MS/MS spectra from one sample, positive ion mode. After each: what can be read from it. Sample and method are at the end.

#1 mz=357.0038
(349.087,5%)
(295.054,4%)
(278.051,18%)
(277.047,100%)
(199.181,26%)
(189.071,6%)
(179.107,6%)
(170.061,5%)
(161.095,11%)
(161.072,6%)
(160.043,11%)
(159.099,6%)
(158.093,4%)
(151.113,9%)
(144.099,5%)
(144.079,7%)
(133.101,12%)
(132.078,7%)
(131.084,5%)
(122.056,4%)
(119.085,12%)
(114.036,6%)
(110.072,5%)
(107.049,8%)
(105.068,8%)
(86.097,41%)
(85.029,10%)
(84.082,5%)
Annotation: Losses from the precursor: SO3 to 277.047. By mass alone: 133.101 C10H13+, 119.085 C9H11+, 86.097 C5H12N+, 85.029 C4H5O2+. Possible markers: 86.097 (leucine or isoleucine immonium). Observed at 237 s.

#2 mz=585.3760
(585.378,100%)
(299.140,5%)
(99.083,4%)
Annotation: Ion C33H54NaO7+, likely [M+Na]+ of C33H54O7; structure open. Likely class: Steroids and steroid derivatives. This ion alone may not settle the call. (p = 0.91). Observed at 462 s.

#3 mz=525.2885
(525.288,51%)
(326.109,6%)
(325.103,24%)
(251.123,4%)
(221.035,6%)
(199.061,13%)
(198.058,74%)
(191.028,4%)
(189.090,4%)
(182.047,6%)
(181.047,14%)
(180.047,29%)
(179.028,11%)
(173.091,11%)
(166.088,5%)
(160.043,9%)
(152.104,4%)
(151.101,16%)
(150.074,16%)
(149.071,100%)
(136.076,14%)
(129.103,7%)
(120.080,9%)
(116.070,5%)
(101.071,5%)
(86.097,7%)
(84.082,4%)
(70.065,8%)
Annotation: Ion formula probably C22H46NaO12+. This ion alone may not settle the call. Observed at 224 s.

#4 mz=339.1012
(308.148,4%)
(271.068,5%)
(219.086,5%)
(216.133,4%)
(215.124,6%)
(207.078,4%)
(203.124,4%)
(202.123,17%) C13H16NO+
(201.116,4%)
(188.109,4%)
(178.050,26%) C9H8NO3+
(174.058,21%) C7H12NO2S+
(161.104,5%)
(160.046,8%)
(146.065,4%)
(129.056,5%)
(128.053,52%) C6H10NS+
(122.033,10%)
(121.089,5%)
(121.028,100%) C7H5O2+
(120.082,6%)
(116.068,6%)
(107.051,5%)
(100.040,7%)
(87.026,10%) C4H7S+
(84.080,9%) C5H10N+
Annotation: Ion C15H19N2O5S+, likely [M+H]+ of C15H18N2O5S; structure open. Likely class: Carboxylic acids and derivatives. A better scan would help confirm this. (p = 0.84). Observed at 228 s.
Chance of each structure for C15H18N2O5S [M+H]+: 10% CC1(C)SC(CNC(=O)C(=O)c2ccc(O)cc2)NC1C(=O)O (in silico) | 4% CC1(C)SC(C(C=O)NC(=O)c2ccccc2O)NC1C(=O)O (in silico) | 86% none of these

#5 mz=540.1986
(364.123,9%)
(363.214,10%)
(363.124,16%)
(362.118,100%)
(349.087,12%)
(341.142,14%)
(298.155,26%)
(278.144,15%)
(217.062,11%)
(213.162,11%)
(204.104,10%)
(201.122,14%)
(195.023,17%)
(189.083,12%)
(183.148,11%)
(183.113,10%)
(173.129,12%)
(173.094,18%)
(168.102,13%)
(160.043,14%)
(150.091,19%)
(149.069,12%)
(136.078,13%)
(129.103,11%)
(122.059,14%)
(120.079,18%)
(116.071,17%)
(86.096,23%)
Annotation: By mass alone: 173.129 C8H17N2O2+, 150.091 C9H12NO+, 86.096 C5H12N+. Possible markers: 86.096 (leucine or isoleucine immonium). Observed at 230 s.

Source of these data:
Species: Acinonyx jubatus
MS platform: maXis
Preparation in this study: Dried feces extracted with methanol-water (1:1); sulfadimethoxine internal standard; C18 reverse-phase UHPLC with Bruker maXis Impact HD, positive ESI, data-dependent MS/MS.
Sample: health: healthy; method: C18 positive ESI maXis; material: feces; treatment: original diet (Special Beef)
Title: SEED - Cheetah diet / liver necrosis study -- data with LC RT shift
